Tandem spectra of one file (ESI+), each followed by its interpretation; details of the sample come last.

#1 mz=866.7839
575.504 : 1000, 551.504 : 761 (C35H67O4+), 313.274 : 320 (C19H37O3+), 263.237 : 439 (C18H31O+), 123.117 : 251 (C9H15+), 109.101 : 601 (C8H13+), 95.086 : 944 (C7H11+), 85.101 : 352 (C6H13+), 83.086 : 389 (C6H11+), 81.070 : 708 (C6H9+), 71.086 : 505 (C5H11+), 69.070 : 240 (C5H9+), 67.055 : 397 (C5H7+), 57.070 : 528 (C4H9+)
ID: Composition C53H104NO7+; not identified further. RT 5.8 min.

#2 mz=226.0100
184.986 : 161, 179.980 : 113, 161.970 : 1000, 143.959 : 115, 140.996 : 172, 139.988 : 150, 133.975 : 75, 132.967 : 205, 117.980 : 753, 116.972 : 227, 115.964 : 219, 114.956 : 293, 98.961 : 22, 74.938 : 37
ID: Likely inorganic or metal-containing ion. RT 5.8 min.

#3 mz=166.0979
166.098 : 354 (C8H12N3O+ precursor), 148.087 : 100 (C8H10N3+ (H2O lost)), 125.972 : 48, 125.082 : 550, 124.087 : 1000 (C6H10N3+ (C2H2O lost)), 123.066 : 20, 122.071 : 265 (C6H8N3+ (C2H4O lost)), 116.972 : 29, 107.061 : 98 (C6H7N2+ (C2H5NO lost)), 102.956 : 52, 84.960 : 97, 84.946 : 20, 83.061 : 212 (C4H7N2+ (C4H5NO lost)), 81.045 : 21
ID: Ion C8H12N3O+, likely [M+H]+ of C8H11N3O; structure open. RT 5.8 min.
Ranked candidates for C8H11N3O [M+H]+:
- N-[(2-methylpyrimidin-4-yl)methyl]acetamide, CC(=O)NCc1ccnc(C)n1, p=5%
- CC(=O)Cc1cnc(C)nc1N (in silico), p=5%
- Cc1ncc(CCC=O)c(N)n1 (in silico), p=3%
- not listed, p=87%

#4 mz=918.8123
603.536 : 383 (C39H71O4+), 601.520 : 1000 (C39H69O4+), 339.290 : 254 (C21H39O3+), 135.117 : 323 (C10H15+), 123.117 : 244 (C9H15+), 121.101 : 418 (C9H13+), 109.101 : 499 (C8H13+), 97.101 : 349 (C7H13+), 95.086 : 941 (C7H11+), 93.070 : 305 (C7H9+), 83.086 : 552 (C6H11+), 81.070 : 922 (C6H9+), 69.070 : 571 (C5H9+), 67.055 : 587 (C5H7+)
ID: Ion formula probably C57H108NO7+. RT 5.8 min.

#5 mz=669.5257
669.523 : 757 (C34H73N2O10+ precursor), 508.417 : 136, 507.417 : 804, 399.194 : 70, 340.231 : 91, 339.229 : 1000 (C18H31N2O4+), 311.295 : 83 (C20H39O2+), 247.012 : 79, 232.997 : 44, 229.001 : 210, 214.986 : 81, 197.012 : 40, 69.045 : 288 (C3H5N2+), 59.050 : 39
ID: Ion formula probably C34H73N2O10+. Another ion of the same compound would help confirm this. RT 5.7 min.

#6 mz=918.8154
603.535 : 386 (C39H71O4+), 601.520 : 1000 (C39H69O4+), 135.117 : 394 (C10H15+), 123.117 : 271 (C9H15+), 121.101 : 448 (C9H13+), 109.101 : 593 (C8H13+), 97.101 : 343 (C7H13+), 95.086 : 972 (C7H11+), 93.070 : 351 (C7H9+), 83.086 : 490 (C6H11+), 81.070 : 846 (C6H9+), 69.070 : 538 (C5H9+), 67.055 : 522 (C5H7+), 59.050 : 525 (C3H7O+)
ID: Ion formula probably C57H108NO7+. RT 5.7 min.

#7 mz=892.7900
601.520 : 783, 577.521 : 604 (C37H69O4+), 575.502 : 474 (C37H67O4+), 121.101 : 342 (C9H13+), 109.101 : 652 (C8H13+), 97.101 : 327 (C7H13+), 95.086 : 1000 (C7H11+), 85.101 : 273 (C6H13+), 83.086 : 589 (C6H11+), 81.070 : 988 (C6H9+), 71.086 : 458 (C5H11+), 69.070 : 394 (C5H9+), 67.055 : 634 (C5H7+), 57.070 : 500 (C4H9+)
ID: Tentatively CCCCCC=CCC=CCCCCCCCC(=O)OCC(CO)OC(=O)CCCCCCCC(CCCCCCCCC)OC(=O)CCCCCCCCCCCCCCC or a related isomer (C55H102O7, [M+NH4]+). RT 5.6 min.

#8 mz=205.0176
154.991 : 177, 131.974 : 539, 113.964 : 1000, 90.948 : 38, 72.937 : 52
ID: Likely inorganic or metal-containing ion. RT 5.6 min.

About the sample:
Organism: Homo sapiens
Instrument: Q Exactive
Study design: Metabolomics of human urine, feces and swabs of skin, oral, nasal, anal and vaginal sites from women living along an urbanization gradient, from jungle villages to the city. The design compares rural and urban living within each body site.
Sample metadata: method: C18 positive ESI, Q Exactive
Dataset: Amerindians UrbanizationGradient
Accession: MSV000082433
